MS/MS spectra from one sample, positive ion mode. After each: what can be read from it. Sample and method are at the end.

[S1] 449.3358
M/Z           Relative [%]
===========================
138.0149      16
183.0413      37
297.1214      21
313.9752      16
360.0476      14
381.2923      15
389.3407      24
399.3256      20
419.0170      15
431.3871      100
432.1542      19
Ion formula probably C26H45N2O4+. A better scan would help confirm this. It comes off at 10.8 min.

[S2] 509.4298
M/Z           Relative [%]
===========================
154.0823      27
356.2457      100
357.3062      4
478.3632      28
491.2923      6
Ion formula probably C30H57N2O4+. A better scan would help confirm this. Some main peaks are unassigned, so the spectrum may be mixed. It comes off at 10.9 min.

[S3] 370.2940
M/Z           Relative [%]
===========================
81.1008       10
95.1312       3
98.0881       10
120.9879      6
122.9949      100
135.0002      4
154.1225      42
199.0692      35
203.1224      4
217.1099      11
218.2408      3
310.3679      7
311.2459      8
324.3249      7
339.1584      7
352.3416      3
Ion formula probably C21H40NO4+. It comes off at 11.0 min.

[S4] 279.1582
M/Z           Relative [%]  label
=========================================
95.0850       20            C7H11+
109.1008      13            C8H13+
123.1165      10            C9H15+
135.1171      3
137.1324      9             C10H17+
149.0231      100           C8H5O3+
149.1324      3
151.1477      5             C11H19+
173.1319      6             C13H17+
243.2112      4
261.2206      6
C16H23O4+; most likely C16H22O4 as [M+H]+. No structure assigned. Likely class: Benzene and substituted derivatives. Confidence 0.94. It comes off at 11.0 min.
Chance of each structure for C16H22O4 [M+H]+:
Dibutyl phthalate, CCCCOC(=O)c1ccccc1C(=O)OCCCC, p=0.30
Diisobutyl phthalate, CC(C)COC(=O)c1ccccc1C(=O)OCC(C)C, p=0.07
MEHP, CCCCC(CC)COC(=O)c1ccccc1C(=O)O, p=0.05
other, p=0.58

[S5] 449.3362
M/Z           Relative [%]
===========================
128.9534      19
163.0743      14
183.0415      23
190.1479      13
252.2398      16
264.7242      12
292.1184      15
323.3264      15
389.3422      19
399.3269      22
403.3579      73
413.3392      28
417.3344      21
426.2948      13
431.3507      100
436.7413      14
Ion formula probably C26H45N2O4+. A better scan would help confirm this. It comes off at 11.0 min.

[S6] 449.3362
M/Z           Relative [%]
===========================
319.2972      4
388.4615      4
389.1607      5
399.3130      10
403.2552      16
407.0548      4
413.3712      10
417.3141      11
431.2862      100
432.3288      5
Ion formula probably C26H45N2O4+. A better scan would help confirm this. Some main peaks are unassigned, so the spectrum may be mixed. It comes off at 11.0 min.

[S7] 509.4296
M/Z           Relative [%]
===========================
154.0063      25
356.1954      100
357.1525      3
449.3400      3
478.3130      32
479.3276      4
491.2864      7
Ion formula probably C30H57N2O4+. A better scan would help confirm this. It comes off at 11.1 min.

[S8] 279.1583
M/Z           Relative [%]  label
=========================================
95.0851       15            C7H11+
109.1009      11            C8H13+
123.1166      10            C9H15+
137.1320      10            C10H17+
149.0232      100           C8H5O3+
149.1334      3
151.1475      4             C11H19+
173.1323      5             C13H17+
177.1271      4
195.1376      4
220.9708      3
261.2211      6
C16H23O4+; most likely C16H22O4 as [M+H]+. No structure assigned. Likely class: Benzene and substituted derivatives. Confidence 0.99. It comes off at 11.2 min.
Chance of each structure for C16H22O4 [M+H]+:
Dibutyl phthalate, CCCCOC(=O)c1ccccc1C(=O)OCCCC, p=0.30
Diisobutyl phthalate, CC(C)COC(=O)c1ccccc1C(=O)OCC(C)C, p=0.10
MEHP, CCCCC(CC)COC(=O)c1ccccc1C(=O)O, p=0.04
other, p=0.56

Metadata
Source: Homo sapiens
Acquired on: LTQ Velos ETD
Method: LC-MS/MS lipidomics positive mode
Material: blood plasma
Clinical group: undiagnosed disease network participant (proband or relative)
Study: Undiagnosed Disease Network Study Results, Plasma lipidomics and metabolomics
